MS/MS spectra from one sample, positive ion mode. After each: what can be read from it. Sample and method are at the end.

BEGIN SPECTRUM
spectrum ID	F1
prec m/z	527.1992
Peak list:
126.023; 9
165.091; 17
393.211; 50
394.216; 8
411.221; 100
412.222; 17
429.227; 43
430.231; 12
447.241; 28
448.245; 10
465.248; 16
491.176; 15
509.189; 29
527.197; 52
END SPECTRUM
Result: Mass differences fit H2O to 509.189, SO3 to 447.241. Fragments with one fitting formula: 165.091 C10H13O2+. Ranked ion formulas (unconfirmed): C23H35N4O6S2+ 0.16. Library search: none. RT = 5.2 min

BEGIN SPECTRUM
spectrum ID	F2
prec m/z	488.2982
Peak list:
147.114; 3
161.132; 3
213.165; 5 <C16H21+>
227.144; 3
245.153; 10 <C16H21O2+>
254.204; 3
320.246; 3
337.255; 6
355.263; 100 <C24H35O2+ loss of C2H8NNaO4>
356.266; 17
373.273; 9
413.267; 6 <C24H38NaO4+ loss of C2H5NO2>
470.289; 7 <C26H41NNaO5+ loss of H2O>
488.299; 82 <precursor>
END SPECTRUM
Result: [M+Na]+ of C26H43NO6; best candidate, uncertain: CC(CCC(=O)O)C1CCC2C3C(O)CC4CC(NCC(=O)O)CCC4(C)C3CC(O)C12C. Class: Steroids and steroid derivatives. Confidence 0.61. RT = 5.2 min.
Ranked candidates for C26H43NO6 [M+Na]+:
- CC(CCC(=O)O)C1CCC2C3C(O)CC4CC(NCC(=O)O)CCC4(C)C3CC(O)C12C: 0.61
- CC(CCC(=O)O)C1CCC2C3C(O)CC4CC(O)CC(C(=O)CN)C4(C)C3CC(O)C12C: 0.06
- CC(CCC(=O)O)C1CCC2C3C(O)CC4CC(OC(=O)CN)CCC4(C)C3CC(O)C12C: 0.03
- something else: 0.30

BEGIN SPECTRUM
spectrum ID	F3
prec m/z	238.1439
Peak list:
91.054; 3
94.066; 3
108.081; 4 <C7H10N+ loss of C6H10O3>
109.064; 11 <C7H9O+ loss of C6H11NO2>
119.085; 6 <C9H11+ loss of C4H9NO3>
121.088; 3
136.112; 26 <C9H14N+ loss of C4H6O3>
137.096; 4
148.076; 15 <C9H10NO+ loss of C4H10O2>
149.080; 3
150.128; 5 <C10H16N+ loss of C3H4O3>
178.123; 100 <C11H16NO+ loss of C2H4O2>
179.126; 9
238.144; 10 <precursor>
END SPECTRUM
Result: Ion C13H20NO3+, likely [M+H]+ of C13H19NO3; structure open. Confidence 0.86. RT = 5.4 min

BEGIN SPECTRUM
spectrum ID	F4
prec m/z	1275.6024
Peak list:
109.028; 31 <C6H5O2+>
127.039; 7 <C6H7O3+>
141.019; 7 <C6H5O4+>
163.062; 5
169.050; 100 <C8H9O4+>
170.053; 11
211.061; 11 <C10H11O5+>
271.081; 12 <C12H15O7+>
331.102; 56 <C14H19O9+>
332.104; 7
421.347; 11 <C30H45O+>
439.357; 16 <C30H47O2+>
440.362; 6
457.369; 13 <C30H49O3+>
END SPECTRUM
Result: Likely Soyasaponin Af, CC(=O)OCC1OC(OC2C(O)COC(OC3C(O)C(C)(C)CC4C5=CCC6C7(C)CCC(OC8OC(C(=O)O)C(O)C(O)C8OC8OC(CO)C(O)C(O)C8O)C(C)(CO)C7CCC6(C)C5(C)CCC43C)C2O)C(OC(C)=O)C(OC(C)=O)C1OC(C)=O or a close isomer (C61H94O28, [M+H]+). Confidence 0.78. RT = 5.5 min.
Ranked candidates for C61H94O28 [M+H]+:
- Soyasaponin Af, CC(=O)OCC1OC(OC2C(O)COC(OC3C(O)C(C)(C)CC4C5=CCC6C7(C)CCC(OC8OC(C(=O)O)C(O)C(O)C8OC8OC(CO)C(O)C(O)C8O)C(C)(CO)C7CCC6(C)C5(C)CCC43C)C2O)C(OC(C)=O)C(OC(C)=O)C1OC(C)=O: 0.78
- something else: 0.22

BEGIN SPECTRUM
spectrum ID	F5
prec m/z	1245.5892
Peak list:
109.028; 32 <C6H5O2+>
127.039; 8 <C6H7O3+>
169.049; 100 <C8H9O4+>
170.053; 8
203.181; 4
211.061; 10
271.082; 14 <C12H15O7+>
331.101; 44 <C14H19O9+>
332.105; 4
421.345; 7 <C30H45O+>
422.355; 5
439.356; 11 <C30H47O2+>
440.362; 5
457.365; 13
END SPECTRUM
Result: Tentatively Soyasaponin Ah, CC(=O)OCC1OC(OC2C(O)COC(OC3C(O)C(C)(C)CC4C5=CCC6C7(C)CCC(OC8OC(C(=O)O)C(O)C(O)C8OC8OCC(O)C(O)C8O)C(C)(CO)C7CCC6(C)C5(C)CCC43C)C2O)C(OC(C)=O)C(OC(C)=O)C1OC(C)=O or a related isomer (C60H92O27, [M+H]+). Confidence 0.69. RT = 5.5 min.
Ranked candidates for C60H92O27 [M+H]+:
- Soyasaponin Ah, CC(=O)OCC1OC(OC2C(O)COC(OC3C(O)C(C)(C)CC4C5=CCC6C7(C)CCC(OC8OC(C(=O)O)C(O)C(O)C8OC8OCC(O)C(O)C8O)C(C)(CO)C7CCC6(C)C5(C)CCC43C)C2O)C(OC(C)=O)C(OC(C)=O)C1OC(C)=O: 0.69
- something else: 0.31

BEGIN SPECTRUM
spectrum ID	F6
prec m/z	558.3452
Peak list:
126.021; 23 <C2H8NO3S+>
145.100; 13 <C11H13+>
213.163; 11 <C16H21+>
227.178; 12
241.196; 11 <C18H25+>
250.111; 12 <C10H20NO4S+>
253.194; 13 <C19H25+>
379.300; 39 <C27H39O+ loss of C2H13NO6S>
502.300; 12
504.314; 100 <C29H46NO4S+ loss of 3 H2O>
505.319; 38
506.318; 11
516.210; 12
534.220; 18
END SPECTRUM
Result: Ion C29H52NO7S+, likely [M+H]+ of C29H51NO7S; structure open. Confidence 0.90. RT = 5.5 min.
Ranked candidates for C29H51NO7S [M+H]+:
- CC(CCCC(C)C1CCC2C3C(O)CC4CC(O)CCC4(C)C3CC(O)C12C)C(=O)NCCS(=O)(=O)O: 0.44
- something else: 0.56

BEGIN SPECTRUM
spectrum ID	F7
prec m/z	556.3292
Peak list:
126.021; 18 <C2H8NO3S+>
145.101; 15 <C11H13+>
159.116; 14 <C12H15+>
250.110; 16 <C10H20NO4S+>
253.196; 28 <C19H25+>
255.210; 14 <C19H27+>
281.223; 21
357.279; 50 <C24H37O2+ loss of C5H13NO5S>
358.281; 15
379.299; 31 <C27H39O+ loss of C2H11NO6S>
502.297; 61 <C29H44NO4S+ loss of 3 H2O>
503.299; 21
504.313; 100
505.317; 30
END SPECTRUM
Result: Composition C29H50NO7S+; not identified further. Confidence 0.95. RT = 5.6 min

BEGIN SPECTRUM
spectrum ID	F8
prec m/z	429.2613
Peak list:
145.102; 1 <C11H13+>
147.118; 2
247.168; 2
337.251; 1 <C22H34NaO+ loss of C2H4O4>
353.247; 2 <C24H33O2+ loss of H5NaO3>
354.251; 1
355.262; 6 <C24H35O2+ loss of H3NaO3>
356.267; 2
371.259; 5 <C24H35O3+ loss of H3NaO2>
372.263; 2
373.271; 4 <C22H38NaO3+ loss of C2O2>
409.205; 1
427.217; 4
429.261; 100 <precursor>
END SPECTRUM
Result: Tentatively 3-Dehydrocholic acid, CC(CCC(=O)O)C1CCC2C3C(O)CC4CC(=O)CCC4(C)C3CC(O)C12C or a related isomer (C24H38O5, [M+Na]+). Confidence 0.63. RT = 5.6 min.
Ranked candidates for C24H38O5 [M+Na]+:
- 3-Dehydrocholic acid, CC(CCC(=O)O)C1CCC2C3C(O)CC4CC(=O)CCC4(C)C3CC(O)C12C: 0.39
- CC(CCC(=O)O)C1CCC2C3CCC4CC(O)CC(=O)C4(C)C3CC(O)C12C: 0.04
- CC(CCC(=O)O)C1CC(O)C2=C3CCC4CC(O)CCC4(C)C3CC(O)C21C: 0.03
- something else: 0.54

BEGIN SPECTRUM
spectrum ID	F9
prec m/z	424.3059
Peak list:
145.101; 5 <C11H13+>
159.115; 5
211.147; 6 <C16H19+>
229.159; 5 <C16H21O+ loss of C8H21NO4>
245.153; 6
259.169; 4
335.237; 17 <C24H31O+ loss of H11NO4>
336.240; 4
353.248; 39 <C24H33O2+ loss of H9NO3>
354.250; 8
355.263; 22
371.258; 100 <C24H35O3+ loss of 2 H2O + NH3>
372.263; 24
373.271; 11
END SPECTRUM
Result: Likely 3-Dehydrocholic acid, CC(CCC(=O)O)C1CCC2C3C(O)CC4CC(=O)CCC4(C)C3CC(O)C12C or a close isomer (C24H38O5, [M+NH4]+). Confidence 0.86. RT = 5.6 min.
Ranked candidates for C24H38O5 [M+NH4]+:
- 3-Dehydrocholic acid, CC(CCC(=O)O)C1CCC2C3C(O)CC4CC(=O)CCC4(C)C3CC(O)C12C: 0.38
- something else: 0.62

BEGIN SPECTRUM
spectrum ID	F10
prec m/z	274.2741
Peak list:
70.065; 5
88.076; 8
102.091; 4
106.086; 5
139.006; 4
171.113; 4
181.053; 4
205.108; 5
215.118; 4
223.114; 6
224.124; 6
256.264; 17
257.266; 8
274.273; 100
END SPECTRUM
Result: Composition C16H36NO2+; not identified further. RT = 5.6 min

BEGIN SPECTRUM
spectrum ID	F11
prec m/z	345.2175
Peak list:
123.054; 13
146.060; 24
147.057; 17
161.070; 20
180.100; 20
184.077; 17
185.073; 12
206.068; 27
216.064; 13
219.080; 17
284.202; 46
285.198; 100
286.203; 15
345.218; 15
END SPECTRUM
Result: Mass differences fit C2H4O2 to 285.198. No formula scored well. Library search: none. RT = 5.7 min

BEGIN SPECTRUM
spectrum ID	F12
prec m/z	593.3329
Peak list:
124.076; 6 <C7H10NO+>
180.102; 100 <C10H14NO2+>
181.105; 12
303.170; 52 <C17H23N2O3+>
304.174; 10
343.166; 13 <C19H23N2O4+>
344.174; 8
468.249; 9 <C26H34N3O5+ loss of C7H11NO>
END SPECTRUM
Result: [M+H]+ of C33H44N4O6; best candidate, uncertain: Urobilinogen, CCC1=C(C)C(Cc2[nH]c(Cc3[nH]c(CC4NC(=O)C(C)=C4CC)c(C)c3CCC(=O)O)c(CCC(=O)O)c2C)NC1=O. Class: Tetrapyrroles and derivatives. Confidence 0.65. RT = 5.8 min.
Ranked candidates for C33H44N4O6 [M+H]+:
- Urobilinogen, CCC1=C(C)C(Cc2[nH]c(Cc3[nH]c(CC4NC(=O)C(C)=C4CC)c(C)c3CCC(=O)O)c(CCC(=O)O)c2C)NC1=O: 0.65
- CCC1=C(C)C(Cc2[nH]c(Cc3[nH]c(CC4NC(=O)C(CC)=C4C)c(C)c3CCC(=O)O)c(CCC(=O)O)c2C)NC1=O: 0.06
- something else: 0.29

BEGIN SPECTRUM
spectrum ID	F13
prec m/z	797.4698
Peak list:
135.116; 13 <C10H15+>
141.018; 53 <C6H5O4+>
159.030; 22 <C6H7O5+>
163.060; 18 <C6H11O5+>
163.149; 13
203.180; 28 <C15H23+>
217.194; 16
219.176; 12
229.198; 16
247.207; 19 <C17H27O+>
423.360; 100
424.367; 42
441.374; 73 <C30H49O2+>
442.377; 26
END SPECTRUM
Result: Composition C42H69O14+; not identified further. Confidence 1.00. RT = 5.8 min

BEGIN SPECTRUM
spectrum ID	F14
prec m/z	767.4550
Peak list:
109.101; 16 <C8H13+>
141.018; 51 <C6H5O4+>
159.029; 16 <C6H7O5+>
175.148; 19 <C13H19+>
177.163; 15 <C13H21+>
203.181; 21
217.195; 21 <C16H25+>
219.173; 15
221.190; 25 <C15H25O+>
233.190; 15 <C16H25O+>
423.363; 100 <C30H47O+>
424.366; 29
441.371; 78
442.376; 30
END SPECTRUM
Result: Likely Soyasaponin IV, CC1(C)CC(O)C2(C)CCC3(C)C(=CCC4C5(C)CCC(OC6OC(C(=O)O)C(O)C(O)C6OC6OCC(O)C(O)C6O)C(C)(CO)C5CCC43C)C2C1 or a close isomer (C41H66O13, [M+H]+). Confidence 0.83. RT = 5.8 min.
Ranked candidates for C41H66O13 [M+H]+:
- Soyasaponin IV, CC1(C)CC(O)C2(C)CCC3(C)C(=CCC4C5(C)CCC(OC6OC(C(=O)O)C(O)C(O)C6OC6OCC(O)C(O)C6O)C(C)(CO)C5CCC43C)C2C1: 0.31
- CC1(C)CC(O)C2(C)CCC3(C)C(=CCC4C5(C)CCC(OC6OC(C(=O)O)C(O)C(O)C6OC6OC(CO)C(O)C6O)C(C)(CO)C5CCC43C)C2C1: 0.05
- something else: 0.64

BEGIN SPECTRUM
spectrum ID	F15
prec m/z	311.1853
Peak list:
109.027; 5
111.042; 9
125.060; 8 <C7H9O2+ loss of C10H18O3>
153.055; 17 <C8H9O3+ loss of C9H18O2>
164.034; 7
164.114; 5
181.052; 5
181.121; 10
191.107; 23 <C12H15O2+ loss of C5H12O3>
209.118; 100 <C12H17O3+ loss of C5H10O2>
210.120; 9
237.112; 5 <C13H17O4+ loss of C4H10O>
END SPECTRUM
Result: Ion C17H27O5+, likely [M+H]+ of C17H26O5; structure open. Confidence 0.90. RT = 5.8 min

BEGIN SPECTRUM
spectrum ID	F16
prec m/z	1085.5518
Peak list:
127.039; 9 <C6H7O3+>
141.018; 13 <C6H5O4+>
145.049; 37 <C6H9O4+>
163.061; 26 <C6H11O5+>
177.163; 8
203.179; 10 <C15H23+>
217.196; 9 <C16H25+>
405.353; 24 <C30H45+>
423.364; 100 <C30H47O+>
424.367; 37
441.367; 7
567.406; 7
568.409; 7
599.394; 7 <C36H55O7+>
END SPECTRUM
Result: Tentatively CC1=C(O)C(=O)CC(OC2CC(C)(C)CC3C4=CCC5C6(C)CCC(OC7OC(C(=O)O)C(O)C(O)C7OC7OC(CO)C(O)C(O)C7OC7OC(CO)C(O)C(O)C7O)C(C)(CO)C6CCC5(C)C4(C)CCC23C)O1 or a related isomer (C54H84O22, [M+H]+). Confidence 0.69. RT = 5.9 min.
Ranked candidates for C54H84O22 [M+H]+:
- CC1=C(O)C(=O)CC(OC2CC(C)(C)CC3C4=CCC5C6(C)CCC(OC7OC(C(=O)O)C(O)C(O)C7OC7OC(CO)C(O)C(O)C7OC7OC(CO)C(O)C(O)C7O)C(C)(CO)C6CCC5(C)C4(C)CCC23C)O1: 0.69
- CC1=C(O)C(=O)CC(OC23CCC(C)(C)CC2C2=CCC4C5(C)CCC(OC6OC(C(=O)O)C(O)C(O)C6OC6OC(CO)C(O)C(O)C6OC6OC(CO)C(O)C(O)C6O)C(C)(CO)C5CCC4(C)C2(C)CC3C)O1: 0.07
- something else: 0.24

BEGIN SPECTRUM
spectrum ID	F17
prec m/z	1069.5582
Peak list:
127.039; 10 <C6H7O3+>
141.018; 8 <C6H5O4+>
145.050; 28 <C6H9O4+>
147.065; 6 <C6H11O4+>
201.164; 6 <C15H21+>
217.196; 8 <C16H25+>
365.320; 6 <C27H41+>
405.351; 24 <C30H45+>
406.356; 7
423.362; 100 <C30H47O+>
424.366; 32
567.405; 12
581.383; 7
599.393; 9 <C36H55O7+>
END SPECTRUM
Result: Likely Soyasaponin bg, CC1=C(O)C(=O)CC(OC2CC(C)(C)CC3C4=CCC5C6(C)CCC(OC7OC(C(=O)O)C(O)C(O)C7OC7OC(CO)C(O)C(O)C7OC7OC(C)C(O)C(O)C7O)C(C)(CO)C6CCC5(C)C4(C)CCC23C)O1 or a close isomer (C54H84O21, [M+H]+). Confidence 0.72. RT = 6.0 min.
Ranked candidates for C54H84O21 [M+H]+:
- Soyasaponin bg, CC1=C(O)C(=O)CC(OC2CC(C)(C)CC3C4=CCC5C6(C)CCC(OC7OC(C(=O)O)C(O)C(O)C7OC7OC(CO)C(O)C(O)C7OC7OC(C)C(O)C(O)C7O)C(C)(CO)C6CCC5(C)C4(C)CCC23C)O1: 0.72
- something else: 0.28

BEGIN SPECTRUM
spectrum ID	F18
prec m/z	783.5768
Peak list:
215.179; 3
309.258; 53 <C23H33+>
310.261; 13
319.243; 3
337.252; 19 <C24H33O+>
338.256; 5
355.263; 84 <C24H35O2+>
356.267; 23
357.274; 5
373.274; 100 <C24H37O3+>
374.278; 28
375.279; 4
391.284; 40 <C24H39O4+>
392.288; 11
END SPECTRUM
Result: Tentatively CC(CCC(=O)O)C1CCC2C3C(O)CC4CC(OC(=O)CCC(C)C5CCC6C7C(O)CC8CC(O)CCC8(C)C7CC(O)C56C)CCC4(C)C3CCC12C or a related isomer (C48H78O8, [M+H]+). This scan alone may not settle the call. Confidence 0.50. RT = 6.0 min.
Ranked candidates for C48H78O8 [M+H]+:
- CC(CCC(=O)O)C1CCC2C3C(O)CC4CC(OC(=O)CCC(C)C5CCC6C7C(O)CC8CC(O)CCC8(C)C7CC(O)C56C)CCC4(C)C3CCC12C: 0.27
- CC(CCC(=O)OC1CCC2(C)C(C1)CC(O)C1C2CC(O)C2(C)C(C(C)CCC(=O)O)CCC12)C1CCC2C3CCC4CC(O)CCC4(C)C3CC(O)C12C: 0.07
- CC(CCC(=O)OC1CCC2(C)C(C1)CC(O)C1C2CC(O)C2(C)C(C(C)CCC(=O)O)CCC12)C1CCC2C3C(O)CC4CC(O)CCC4(C)C3CCC12C: 0.05
- something else: 0.61

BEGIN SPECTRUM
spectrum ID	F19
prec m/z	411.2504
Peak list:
93.070; 3 <C7H9+>
126.024; 3
145.101; 4 <C11H13+>
199.150; 3
213.162; 3
373.274; 3
411.250; 100 <precursor>
END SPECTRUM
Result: Best ion formula, uncertain: C24H36NaO4+. Confidence 0.74. RT = 6.1 min.
Ranked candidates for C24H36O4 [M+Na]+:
- C=C1C2CCC3C4(C)CCC(OC(C)=O)C(C)(C)C4CCC3(C2)C1OC(C)=O: 0.06
- CC(=O)OC=CC(=COC(C)=O)CCC=C(C)CCC1C(C)=CCCC1(C)C: 0.05
- CCCCC(=O)OCc1c(CCOC(=O)CCC)c(C)cc2c1CC(C)(C)C2 (in silico): 0.03
- something else: 0.86

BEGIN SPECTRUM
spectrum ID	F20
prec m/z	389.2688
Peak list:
133.101; 43 <C10H13+>
145.102; 93 <C11H13+>
147.117; 100 <C11H15+>
159.116; 32 <C12H15+>
161.134; 26
197.133; 24 <C15H17+ loss of C9H20O4>
199.148; 38 <C15H19+ loss of C9H18O4>
213.164; 43 <C16H21+ loss of C8H16O4>
307.242; 24 <C23H31+ loss of CH6O4>
309.256; 64
325.253; 95 <C23H33O+ loss of CH2O2 + H2O>
326.255; 25
353.243; 46
355.264; 59
END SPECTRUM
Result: [M+H]+ of C24H36O4; best candidate, uncertain: 3,12-Diketocholanic acid, CC(CCC(=O)O)C1CCC2C3CCC4CC(=O)CCC4(C)C3CC(=O)C12C. Confidence 0.66. RT = 6.1 min.
Ranked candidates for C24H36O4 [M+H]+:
- 3,12-Diketocholanic acid, CC(CCC(=O)O)C1CCC2C3CCC4CC(=O)CCC4(C)C3CC(=O)C12C: 0.66
- 7,12-Dioxo-5beta-cholan-24-oic acid, CC(CCC(=O)O)C1CCC2C3C(=O)CC4CCCCC4(C)C3CC(=O)C12C: 0.03
- something else: 0.31

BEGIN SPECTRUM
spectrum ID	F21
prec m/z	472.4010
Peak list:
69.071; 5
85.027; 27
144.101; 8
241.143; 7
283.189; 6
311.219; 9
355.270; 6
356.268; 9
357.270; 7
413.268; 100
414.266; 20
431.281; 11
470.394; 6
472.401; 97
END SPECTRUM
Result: Best ion formula, uncertain: C27H54NO5+. This scan alone may not settle the call. Some main peaks are unassigned, so the spectrum may be mixed. RT = 6.2 min

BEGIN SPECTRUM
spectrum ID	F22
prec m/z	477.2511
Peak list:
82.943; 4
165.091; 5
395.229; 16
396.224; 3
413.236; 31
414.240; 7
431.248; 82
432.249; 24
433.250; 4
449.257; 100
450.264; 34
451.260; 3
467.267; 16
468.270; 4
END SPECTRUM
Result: Mass differences fit CO to 449.257, CH2O2 + H2O to 413.236. No formula scored well. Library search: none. RT = 6.3 min

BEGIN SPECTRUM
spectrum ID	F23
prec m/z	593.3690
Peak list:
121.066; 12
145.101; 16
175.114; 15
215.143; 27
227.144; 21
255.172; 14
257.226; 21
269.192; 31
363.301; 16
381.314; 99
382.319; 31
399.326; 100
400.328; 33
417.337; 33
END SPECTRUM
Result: Ion C33H53O9+, likely [M+H]+ of C33H52O9; structure open. RT = 6.3 min

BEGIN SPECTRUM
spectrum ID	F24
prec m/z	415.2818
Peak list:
119.086; 16 <C9H11+>
133.100; 16
145.101; 20 <C11H13+>
147.116; 15 <C11H15+>
159.115; 17
199.147; 18 <C15H19+>
227.179; 21 <C17H23+ loss of C7H17NaO4>
289.218; 14
357.277; 26 <C22H38NaO2+ loss of C2H2O2>
358.279; 14
397.311; 66
398.316; 19
413.266; 52
415.282; 100 <precursor>
END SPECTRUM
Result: Composition C24H40NaO4+; not identified further. Class: Steroids and steroid derivatives. May be an in-source fragment. Confidence 1.00. RT = 6.4 min

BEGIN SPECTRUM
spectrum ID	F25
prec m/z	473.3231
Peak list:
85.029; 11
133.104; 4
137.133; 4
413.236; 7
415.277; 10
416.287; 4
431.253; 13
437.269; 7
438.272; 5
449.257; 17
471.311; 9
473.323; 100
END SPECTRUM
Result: Ion C27H46NaO5+, likely [M+Na]+ of C27H46O5; structure open. RT = 6.5 min

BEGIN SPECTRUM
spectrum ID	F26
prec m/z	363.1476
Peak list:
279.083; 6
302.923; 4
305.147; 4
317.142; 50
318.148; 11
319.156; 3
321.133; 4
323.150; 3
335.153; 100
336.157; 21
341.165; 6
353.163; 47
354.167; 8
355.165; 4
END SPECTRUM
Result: Mass differences fit CO to 335.153, CH2O2 to 317.142. No formula scored well. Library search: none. RT = 6.5 min

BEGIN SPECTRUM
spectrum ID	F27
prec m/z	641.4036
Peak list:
185.042; 10 <C6H10NaO5+>
479.358; 5 <C25H51O8+ loss of C11H7Na>
579.319; 2
641.403; 100 <precursor>
END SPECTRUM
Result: Ion C36H58NaO8+, likely [M+Na]+ of C36H58O8; structure open. This scan alone may not settle the call. Confidence 0.73. RT = 6.7 min.
Ranked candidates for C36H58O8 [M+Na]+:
- CC1(C)CCC2(C(=O)OC3OC(CO)C(O)C(O)C3O)CCC3(C)C(=CCC4C5(C)CCC(O)C(C)(C)C5CCC43C)C2C1: 0.07
- Clavaric acid, CC(CCC(O)C(C)(C)O)C1CCC2(C)C3=C(CCC12C)C1(C)CC(OC(=O)CC(C)(O)CC(=O)O)C(=O)C(C)(C)C1CC3: 0.04
- something else: 0.89

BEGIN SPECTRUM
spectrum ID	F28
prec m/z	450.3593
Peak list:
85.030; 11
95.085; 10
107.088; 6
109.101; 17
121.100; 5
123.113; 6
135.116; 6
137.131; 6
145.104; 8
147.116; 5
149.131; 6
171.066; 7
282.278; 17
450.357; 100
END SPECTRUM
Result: Best ion formula, uncertain: C27H48NO4+. This scan alone may not settle the call. RT = 6.9 min

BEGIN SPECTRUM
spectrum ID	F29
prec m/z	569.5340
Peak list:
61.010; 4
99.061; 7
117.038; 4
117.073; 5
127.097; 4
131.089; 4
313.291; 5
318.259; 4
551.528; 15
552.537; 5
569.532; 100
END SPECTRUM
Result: Reads as inorganic or metal-containing ion. This scan alone may not settle the call. Confidence 0.77. RT = 8.6 min

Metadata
Species: Acinonyx jubatus
Acquired on: maXis
Method: C18 positive ESI maXis
Material: feces
Treatment: diet change to new meat diet
Time: DAY 14
Health: healthy
Dataset: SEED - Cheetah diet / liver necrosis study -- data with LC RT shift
